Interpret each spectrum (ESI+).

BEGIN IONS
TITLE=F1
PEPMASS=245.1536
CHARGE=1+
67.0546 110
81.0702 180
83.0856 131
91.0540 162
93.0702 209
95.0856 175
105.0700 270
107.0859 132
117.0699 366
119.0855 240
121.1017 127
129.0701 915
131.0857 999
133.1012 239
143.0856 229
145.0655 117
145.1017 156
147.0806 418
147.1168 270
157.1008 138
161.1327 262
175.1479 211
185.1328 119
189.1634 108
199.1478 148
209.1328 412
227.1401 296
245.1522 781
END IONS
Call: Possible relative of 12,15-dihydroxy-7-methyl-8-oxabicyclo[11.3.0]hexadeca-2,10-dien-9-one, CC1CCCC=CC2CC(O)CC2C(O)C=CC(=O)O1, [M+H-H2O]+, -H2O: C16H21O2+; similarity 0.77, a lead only. Ranked ion formulas (unconfirmed): C16H21O2+ 0.96. Assuming C16H21O2+: fragment formulas: 209.1328 C16H17+, 199.1478 C15H19+, 189.1634 C14H21+, 185.1328 C14H17+, 175.1479 C13H19+, 161.1327 C12H17+, 157.1008 C12H13+, 147.1168 C11H15+, 147.0806 C10H11O+, 145.1017 C11H13+, 145.0655 C10H9O+, 143.0856 C11H11+, 133.1012 C10H13+, 131.0857 C10H11+, 129.0701 C10H9+, 121.1017 C9H13+, 119.0855 C9H11+, 117.0699 C9H9+, 107.0859 C8H11+, 105.0700 C8H9+, 95.0856 C7H11+, 93.0702 C7H9+, 91.0540 C7H7+, 83.0856 C6H11+, 81.0702 C6H9+, 67.0546 C5H7+. Neutral losses: 2 H2O to 209.1328. The spectrum may be mixed. Observed at 12.4 min. Energy setting: 32.

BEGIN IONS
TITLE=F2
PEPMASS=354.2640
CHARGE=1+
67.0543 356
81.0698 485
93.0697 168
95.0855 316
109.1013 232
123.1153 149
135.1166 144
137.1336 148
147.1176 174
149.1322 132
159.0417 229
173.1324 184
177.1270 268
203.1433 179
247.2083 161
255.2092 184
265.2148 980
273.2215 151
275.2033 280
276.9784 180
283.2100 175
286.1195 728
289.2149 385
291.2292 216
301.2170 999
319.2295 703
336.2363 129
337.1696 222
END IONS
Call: The ion is C20H36NO4+. This scan alone may not settle the call. Observed at 12.4 min. Energy setting: 32.

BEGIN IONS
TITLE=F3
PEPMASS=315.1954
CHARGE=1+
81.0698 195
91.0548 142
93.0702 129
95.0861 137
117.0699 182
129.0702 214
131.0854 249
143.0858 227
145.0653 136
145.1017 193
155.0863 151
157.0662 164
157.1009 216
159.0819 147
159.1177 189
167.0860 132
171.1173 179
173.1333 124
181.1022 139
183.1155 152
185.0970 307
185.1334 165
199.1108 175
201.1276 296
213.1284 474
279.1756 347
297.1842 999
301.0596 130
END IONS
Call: Neutral losses: H2O to 297.1842, 2 H2O to 279.1756. Small ions: 171.1173 C13H15+, 167.0860 C13H11+, 157.1009 C12H13+, 145.1017 C11H13+, 143.0858 C11H11+, 131.0854 C10H11+, 129.0702 C10H9+, 117.0699 C9H9+, 95.0861 C7H11+, 93.0702 C7H9+, 91.0548 C7H7+, 81.0698 C6H9+. Observed at 12.4 min. Energy setting: 32.

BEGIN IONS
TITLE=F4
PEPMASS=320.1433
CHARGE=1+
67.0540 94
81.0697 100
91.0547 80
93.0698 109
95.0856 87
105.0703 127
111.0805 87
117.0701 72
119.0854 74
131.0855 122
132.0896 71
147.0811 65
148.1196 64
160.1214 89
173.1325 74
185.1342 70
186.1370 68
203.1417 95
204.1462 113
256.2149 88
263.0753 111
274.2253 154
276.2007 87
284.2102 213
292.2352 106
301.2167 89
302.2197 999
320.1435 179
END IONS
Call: Small ions: 173.1325 C13H17+, 131.0855 C10H11+, 119.0854 C9H11+, 117.0701 C9H9+, 111.0805 C7H11O+, 105.0703 C8H9+, 95.0856 C7H11+, 93.0698 C7H9+, 91.0547 C7H7+, 81.0697 C6H9+, 67.0540 C5H7+. The spectrum may be mixed. Observed at 12.4 min. Energy setting: 32.

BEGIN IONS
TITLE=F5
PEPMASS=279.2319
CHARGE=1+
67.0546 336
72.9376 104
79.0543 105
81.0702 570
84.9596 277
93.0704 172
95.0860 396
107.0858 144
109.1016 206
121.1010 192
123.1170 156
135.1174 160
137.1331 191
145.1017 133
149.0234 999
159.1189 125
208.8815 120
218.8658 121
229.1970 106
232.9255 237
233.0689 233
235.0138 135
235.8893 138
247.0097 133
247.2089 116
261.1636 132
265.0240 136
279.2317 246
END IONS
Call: The ion is C18H31O2+. Observed at 12.4 min. Energy setting: 32.

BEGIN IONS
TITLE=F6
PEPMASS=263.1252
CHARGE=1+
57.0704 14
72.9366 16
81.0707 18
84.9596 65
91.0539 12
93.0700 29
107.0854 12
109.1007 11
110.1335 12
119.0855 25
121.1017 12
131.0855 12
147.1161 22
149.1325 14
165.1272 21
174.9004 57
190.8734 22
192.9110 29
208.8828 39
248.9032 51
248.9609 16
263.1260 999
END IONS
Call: Reads as inorganic or metal-containing ion. Observed at 12.4 min. Energy setting: 32.

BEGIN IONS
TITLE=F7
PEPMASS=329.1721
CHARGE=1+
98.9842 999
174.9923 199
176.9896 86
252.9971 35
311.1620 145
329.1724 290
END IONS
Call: Ranked ion formulas (unconfirmed): C13H30O7P+ 0.64; C18H26NaO4+ 0.13. The first would be C13H29O7P as [M+H]+. Assuming C13H30O7P+: assigned ions: 311.1620 C13H28O6P+, 98.9842 H4O4P+. The spectrum may be mixed. Observed at 12.5 min. Energy setting: 32.

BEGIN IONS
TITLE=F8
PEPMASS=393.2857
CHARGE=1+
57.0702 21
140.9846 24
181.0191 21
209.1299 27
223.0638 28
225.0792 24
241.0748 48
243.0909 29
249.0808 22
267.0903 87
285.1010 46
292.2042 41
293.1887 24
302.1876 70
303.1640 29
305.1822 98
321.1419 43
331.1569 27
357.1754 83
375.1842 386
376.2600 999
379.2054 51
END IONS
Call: [M+NH4]+ of C21H33N3O3; best candidate, uncertain: CC(C)(C)C(=O)Nc1cc(NC(=O)C(C)(C)C)cc(NC(=O)C(C)(C)C)c1. Likely class: Benzene and substituted derivatives. This scan alone may not settle the call. The spectrum may be mixed. Observed at 12.5 min. Energy setting: 32.
Candidates for C21H33N3O3 [M+NH4]+, with the chance of each: CC(C)(C)C(=O)Nc1cc(NC(=O)C(C)(C)C)cc(NC(=O)C(C)(C)C)c1 (61%) | N-[3,5-bis(2-methylbutanoylamino)phenyl]-2-methylbutanamide, CCC(C)C(=O)Nc1cc(NC(=O)C(C)CC)cc(NC(=O)C(C)CC)c1 (4%) | not listed (35%)
Peaks: 376.2600 C21H34N3O3+ (NH3 lost)

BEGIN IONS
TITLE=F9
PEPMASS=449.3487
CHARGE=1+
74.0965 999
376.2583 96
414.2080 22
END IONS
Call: Ranked ion formulas (unconfirmed): C25H45N4O3+ 0.31. Small ions: 74.0965 C4H12N+. Observed at 12.5 min. Energy setting: 32.

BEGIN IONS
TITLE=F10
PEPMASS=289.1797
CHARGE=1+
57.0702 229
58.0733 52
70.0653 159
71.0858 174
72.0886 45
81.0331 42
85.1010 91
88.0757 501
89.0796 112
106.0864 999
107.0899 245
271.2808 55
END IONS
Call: Small ions: 88.0757 C4H10NO+, 85.1010 C6H13+, 71.0858 C5H11+, 70.0653 C4H8N+, 57.0702 C4H9+. Possible markers: 70.0653 (proline immonium). The spectrum may be mixed. Observed at 12.5 min. Energy setting: 32.

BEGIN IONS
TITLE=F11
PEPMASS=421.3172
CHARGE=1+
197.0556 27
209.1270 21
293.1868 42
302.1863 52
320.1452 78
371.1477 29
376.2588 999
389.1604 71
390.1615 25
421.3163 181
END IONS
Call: Ranked ion formulas (unconfirmed): C23H41N4O3+ 0.52. The first would be C23H40N4O3 as [M+H]+. Assuming C23H41N4O3+: peaks explained: 376.2588 C21H34N3O3+, 293.1868 C16H25N2O3+. Neutral losses: C2H7N to 376.2588. Observed at 12.5 min. Energy setting: 32.

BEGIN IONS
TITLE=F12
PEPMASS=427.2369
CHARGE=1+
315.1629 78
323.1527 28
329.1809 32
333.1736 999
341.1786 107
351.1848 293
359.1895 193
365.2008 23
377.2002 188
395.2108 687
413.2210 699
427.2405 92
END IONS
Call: Ranked ion formulas (unconfirmed): C19H41O6P2+ 0.80. The first would be C19H40O6P2 as [M+H]+. Assuming C19H41O6P2+: fragment formulas: 413.2210 C18H39O6P2+, 395.2108 C18H37O5P2+, 377.2002 C18H35O4P2+, 359.1895 C18H33O3P2+, 351.1848 C16H33O4P2+, 333.1736 C16H31O3P2+. Neutral losses: CH4O to 395.2108. Observed at 12.5 min. Energy setting: 32.

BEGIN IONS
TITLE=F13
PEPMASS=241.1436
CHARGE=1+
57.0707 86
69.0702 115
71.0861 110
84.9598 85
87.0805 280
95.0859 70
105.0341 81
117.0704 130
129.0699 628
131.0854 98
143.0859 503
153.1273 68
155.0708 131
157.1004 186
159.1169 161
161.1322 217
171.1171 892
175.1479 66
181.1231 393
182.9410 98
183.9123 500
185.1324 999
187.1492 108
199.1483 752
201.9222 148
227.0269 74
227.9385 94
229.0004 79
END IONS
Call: Best ion formula, uncertain: C13H21O4+. This spectrum alone may not be enough to confirm it. Observed at 12.5 min. Energy setting: 32.

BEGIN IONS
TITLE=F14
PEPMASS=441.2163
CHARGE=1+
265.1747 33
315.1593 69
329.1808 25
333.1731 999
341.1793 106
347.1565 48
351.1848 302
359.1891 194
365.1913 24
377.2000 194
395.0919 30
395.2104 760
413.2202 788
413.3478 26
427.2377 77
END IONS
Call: Ranked ion formulas (unconfirmed): C22H34ClN2O5+ 0.10. Neutral losses: CH2O2 to 395.2104, CH2O2 + H2O to 377.2000. Observed at 12.5 min. Energy setting: 32.

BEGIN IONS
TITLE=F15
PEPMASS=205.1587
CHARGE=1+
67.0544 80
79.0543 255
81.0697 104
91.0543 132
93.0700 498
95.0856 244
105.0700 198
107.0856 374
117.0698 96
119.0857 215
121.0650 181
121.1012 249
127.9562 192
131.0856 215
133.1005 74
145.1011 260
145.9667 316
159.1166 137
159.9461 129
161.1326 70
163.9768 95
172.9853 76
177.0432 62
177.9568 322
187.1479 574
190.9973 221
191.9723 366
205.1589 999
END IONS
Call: A weak lead: FA 14:3, C14H22O2, [M+H-H2O]+. Observed at 12.5 min. Energy setting: 32.
Peaks: 67.0544 C5H7+ (C9H14O lost) | 79.0543 C6H7+ (C8H14O lost) | 81.0697 C6H9+ (C8H12O lost) | 91.0543 C7H7+ (C7H14O lost) | 93.0700 C7H9+ (C7H12O lost) | 95.0856 C7H11+ (C7H10O lost) | 105.0700 C8H9+ (C6H12O lost) | 107.0856 C8H11+ (C6H10O lost) | 117.0698 C9H9+ (C5H12O lost) | 119.0857 C9H11+ (C5H10O lost) | 121.0650 C8H9O+ (C6H12 lost) | 121.1012 C9H13+ (C5H8O lost) | 131.0856 C10H11+ (C4H10O lost) | 133.1005 C10H13+ (C4H8O lost) | 145.1011 C11H13+ (C3H8O lost) | 159.1166 C12H15+ (C2H6O lost) | 161.1326 C12H17+ (C2H4O lost) | 187.1479 C14H19+ (H2O lost) | 205.1589 C14H21O+ precursor

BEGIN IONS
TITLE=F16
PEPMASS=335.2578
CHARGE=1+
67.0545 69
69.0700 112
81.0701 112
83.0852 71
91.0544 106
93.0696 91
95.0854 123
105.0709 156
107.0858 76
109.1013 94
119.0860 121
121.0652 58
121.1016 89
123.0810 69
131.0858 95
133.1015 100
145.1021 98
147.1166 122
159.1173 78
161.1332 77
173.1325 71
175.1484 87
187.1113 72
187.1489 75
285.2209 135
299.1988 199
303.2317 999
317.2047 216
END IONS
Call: Ranked ion formulas (unconfirmed): C21H35O3+ 0.78. Assuming C21H35O3+: main product ions: 303.2317 C20H31O2+, 285.2209 C20H29O+, 187.1489 C14H19+, 175.1484 C13H19+, 173.1325 C13H17+, 161.1332 C12H17+, 159.1173 C12H15+, 147.1166 C11H15+, 145.1021 C11H13+, 133.1015 C10H13+, 131.0858 C10H11+, 123.0810 C8H11O+, 121.1016 C9H13+, 121.0652 C8H9O+, 119.0860 C9H11+, 109.1013 C8H13+, 107.0858 C8H11+, 105.0709 C8H9+, 95.0854 C7H11+, 93.0696 C7H9+, 91.0544 C7H7+, 83.0852 C6H11+, 81.0701 C6H9+, 69.0700 C5H9+, 67.0545 C5H7+. Neutral losses: CH4O to 303.2317. Observed at 12.5 min. Energy setting: 32.

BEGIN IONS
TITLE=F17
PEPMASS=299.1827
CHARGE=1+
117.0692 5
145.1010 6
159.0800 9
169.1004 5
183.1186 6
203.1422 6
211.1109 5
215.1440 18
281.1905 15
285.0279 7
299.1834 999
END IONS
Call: Best ion formula, uncertain: C20H25O2+. What was isolated is the M+2 isotope of that ion. Observed at 12.5 min. Energy setting: 32.

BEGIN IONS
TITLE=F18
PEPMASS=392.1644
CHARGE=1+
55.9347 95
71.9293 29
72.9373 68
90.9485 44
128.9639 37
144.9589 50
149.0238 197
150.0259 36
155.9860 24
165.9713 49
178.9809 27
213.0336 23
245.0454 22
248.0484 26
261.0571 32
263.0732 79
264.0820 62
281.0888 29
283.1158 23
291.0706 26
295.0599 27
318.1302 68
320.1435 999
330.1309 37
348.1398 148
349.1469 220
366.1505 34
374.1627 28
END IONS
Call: Ranked ion formulas (unconfirmed): C19H26N3O4S+ 0.22. Observed at 12.5 min. Energy setting: 32.

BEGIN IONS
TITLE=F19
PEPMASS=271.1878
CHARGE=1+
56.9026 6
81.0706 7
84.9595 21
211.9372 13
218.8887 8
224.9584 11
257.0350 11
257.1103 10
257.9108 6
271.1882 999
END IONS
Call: Best ion formula, uncertain: C19H25O+. What was isolated is the M+2 isotope of that ion. Observed at 12.5 min. Energy setting: 32.

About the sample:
Acquired on: Thermo Q Exactive HF-X Orbitrap
Preparation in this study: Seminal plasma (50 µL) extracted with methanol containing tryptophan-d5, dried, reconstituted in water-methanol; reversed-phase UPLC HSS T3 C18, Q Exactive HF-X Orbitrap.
Run type: pooled QC
Sample metadata: chromatography: Reversed phase; Acquity UPLC HSS T3 C18 (100 x 2.1mm, 1.8um); material: Seminal plasma
Title: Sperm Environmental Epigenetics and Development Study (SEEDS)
